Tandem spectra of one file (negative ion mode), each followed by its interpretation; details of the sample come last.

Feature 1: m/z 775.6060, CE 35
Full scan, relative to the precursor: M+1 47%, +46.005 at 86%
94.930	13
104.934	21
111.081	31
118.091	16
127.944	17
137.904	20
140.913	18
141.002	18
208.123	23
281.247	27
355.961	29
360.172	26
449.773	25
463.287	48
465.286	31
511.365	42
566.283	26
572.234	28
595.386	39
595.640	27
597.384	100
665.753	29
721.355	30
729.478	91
The ion is C47H83O8-. A better scan would help confirm this. Much of the strong signal is not assigned to this ion. RT 8.4 min.

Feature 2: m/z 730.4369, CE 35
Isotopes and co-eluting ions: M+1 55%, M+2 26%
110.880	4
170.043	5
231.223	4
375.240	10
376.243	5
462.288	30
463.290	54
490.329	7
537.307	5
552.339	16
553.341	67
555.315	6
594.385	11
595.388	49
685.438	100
Candidate ion formulas, none certain: C37H64NO13-, score 0.22. RT 8.4 min.

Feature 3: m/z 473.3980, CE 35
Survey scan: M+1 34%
125.849	2
133.103	2	C10H13-
204.151	4
205.159	2	C14H21O-
249.149	3	C15H21O3-
282.918	2
294.321	2
299.706	2
340.889	2
473.398	100	C31H53O3- (precursor)
Best ion formula, uncertain: C31H53O3-. RT 8.4 min.
Ranked candidates for C31H54O3 [M-H]-: hexadecyl 3,5-ditert-butyl-4-hydroxybenzoate, CCCCCCCCCCCCCCCCOC(=O)c1cc(C(C)(C)C)c(O)c(C(C)(C)C)c1 23%; hexadecyl 3,5-dibutyl-4-hydroxybenzoate, CCCCCCCCCCCCCCCCOC(=O)c1cc(CCCC)c(O)c(CCCC)c1 10%; hexadecan-7-yl 3,5-dibutyl-4-hydroxybenzoate, CCCCCCCCCC(CCCCCC)OC(=O)c1cc(CCCC)c(O)c(CCCC)c1 8%; hexadecyl 4-hydroxy-3,5-bis(2-methylpropyl)benzoate, CCCCCCCCCCCCCCCCOC(=O)c1cc(CC(C)C)c(O)c(CC(C)C)c1 7%; hexadecyl 2,5-ditert-butyl-4-hydroxybenzoate, CCCCCCCCCCCCCCCCOC(=O)c1cc(C(C)(C)C)c(O)cc1C(C)(C)C 6%; something else 46%

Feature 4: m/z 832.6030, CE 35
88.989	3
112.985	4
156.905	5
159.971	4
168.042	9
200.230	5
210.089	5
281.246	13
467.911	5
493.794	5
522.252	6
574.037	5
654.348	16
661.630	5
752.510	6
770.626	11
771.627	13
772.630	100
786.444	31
The ion is C45H87NO10P-. A better scan would help confirm this. The spectrum may be mixed. RT 8.4 min.

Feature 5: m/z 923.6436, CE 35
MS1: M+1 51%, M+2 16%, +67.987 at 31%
105.009	5
112.985	99	C2H2NaO4-
168.042	11
171.039	5
331.319	6	C20H43O3-
369.801	6
388.127	5
425.807	6
446.088	5
731.945	6
795.636	100
811.254	6
855.651	7
Best ion formula, uncertain: C49H93N2NaO10P-. Another ion of the same compound would help confirm this. RT 8.4 min.

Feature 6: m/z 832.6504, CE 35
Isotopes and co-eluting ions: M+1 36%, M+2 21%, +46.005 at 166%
112.985	6
163.983	3
168.042	10
169.045	4
196.784	3
230.256	4
281.247	6	C18H33O2-
283.263	4	C18H35O2-
613.871	5
654.350	11
771.628	10	C45H87O9- (loss of CH3NO2)
772.629	100	C44H86NO9- (loss of C2H4O2)
786.444	33
A weak lead: HexCer 38:0;O3, C44H87NO9, [M+CH3COO]-. RT 8.4 min.

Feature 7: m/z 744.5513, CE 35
102.030	11
102.060	11
103.142	9
120.128	15
130.920	14
141.130	14
253.847	18
281.247	100	C18H33O2-
283.262	30	C18H35O2-
286.803	17
392.084	20
620.834	24
744.551	56	C41H79NO8P- (precursor)
Likely the lipid PE 36:1 (C41H80NO8P, [M-H]-). The spectrum may be mixed. RT 8.4 min.

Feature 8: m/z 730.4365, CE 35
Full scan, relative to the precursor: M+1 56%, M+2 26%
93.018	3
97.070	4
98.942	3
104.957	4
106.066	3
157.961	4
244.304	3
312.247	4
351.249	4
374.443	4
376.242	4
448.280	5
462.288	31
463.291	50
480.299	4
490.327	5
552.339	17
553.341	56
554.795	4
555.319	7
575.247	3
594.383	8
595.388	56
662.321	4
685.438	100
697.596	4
Candidate ion formulas, none certain: C37H64NO13-, score 0.23. RT 8.4 min.

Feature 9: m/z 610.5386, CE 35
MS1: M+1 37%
155.896	13
220.148	13
234.815	12
308.295	18	C20H38NO-
319.228	12	C20H31O3-
446.695	12
564.534	100	C36H70NO3- (loss of CH2O2)
Best ion formula, uncertain: C37H72NO5-. RT 8.4 min.

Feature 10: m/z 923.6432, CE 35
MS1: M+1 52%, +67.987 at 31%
100.008	7
101.901	8
110.867	7
112.985	86	C2H2NaO4-
121.029	9	C7H5O2-
125.034	8	C5H5N2O2-
128.105	9
184.971	12
217.979	11
327.896	12
342.703	11
380.698	15
443.794	12
458.271	17
698.272	14
795.636	100
835.757	15
888.508	13
Best ion formula, uncertain: C49H93N2NaO10P-. Another ion of the same compound would help confirm this. RT 8.5 min.

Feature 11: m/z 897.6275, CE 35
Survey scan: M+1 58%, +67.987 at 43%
95.916	8
97.902	9
106.027	11	C4H5NNaO-
108.920	10
112.928	11
112.985	100	C2H2NaO4-
132.100	12
168.042	13
169.182	13
202.162	15
363.808	14
405.477	14
452.529	17
606.383	16
719.373	31
760.492	18
769.620	100
Best ion formula, uncertain: C47H91N2NaO10P-. Another ion of the same compound would help confirm this. RT 8.5 min.

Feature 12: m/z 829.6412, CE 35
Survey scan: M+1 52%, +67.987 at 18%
168.042	13	C4H11NO4P-
769.619	100	C44H86N2O6P- (loss of C2H4O2)
Likely the lipid SM 40:2;O2 (C45H89N2O6P, [M+HCOO]-). RT 8.5 min.

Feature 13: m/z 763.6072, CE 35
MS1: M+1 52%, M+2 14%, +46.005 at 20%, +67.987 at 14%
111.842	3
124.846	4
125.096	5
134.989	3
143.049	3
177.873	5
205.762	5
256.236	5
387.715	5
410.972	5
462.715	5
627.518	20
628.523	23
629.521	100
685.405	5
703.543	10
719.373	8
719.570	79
The ion is C46H83O8-. A better scan would help confirm this. RT 8.5 min.

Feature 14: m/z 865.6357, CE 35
102.088	5
108.901	6
115.898	6
123.050	7
147.917	8
160.980	8
181.969	8
310.670	9
364.746	12
609.320	9
687.484	12
809.962	10
819.581	100	C46H85NaO8P- (loss of CH6N2)
Best ion formula, uncertain: C47H91N2NaO8P-. Another ion of the same compound would help confirm this. The spectrum may be mixed. RT 8.5 min.

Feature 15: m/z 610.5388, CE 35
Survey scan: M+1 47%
86.897	29
141.844	29
249.193	30
286.051	29
303.987	29
564.534	100	C36H70NO3- (loss of CH2O2)
Best ion formula, uncertain: C37H72NO5-. RT 8.5 min.

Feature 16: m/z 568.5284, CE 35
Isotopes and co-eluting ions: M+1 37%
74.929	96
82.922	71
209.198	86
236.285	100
Best ion formula, uncertain: C35H70NO4-. Another ion of the same compound would help confirm this. Much of the strong signal is not assigned to this ion. RT 8.5 min.

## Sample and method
Source: Homo sapiens
Instrument: Obitrap ID-X Tribrid
Clinical group: deceased body donor
Decomposition stage: Fresh
Time: 2-10 days (fresh, pre-placement)
Material: tibial bone
Method: HILIC, negative ESI, metabolomics
Project: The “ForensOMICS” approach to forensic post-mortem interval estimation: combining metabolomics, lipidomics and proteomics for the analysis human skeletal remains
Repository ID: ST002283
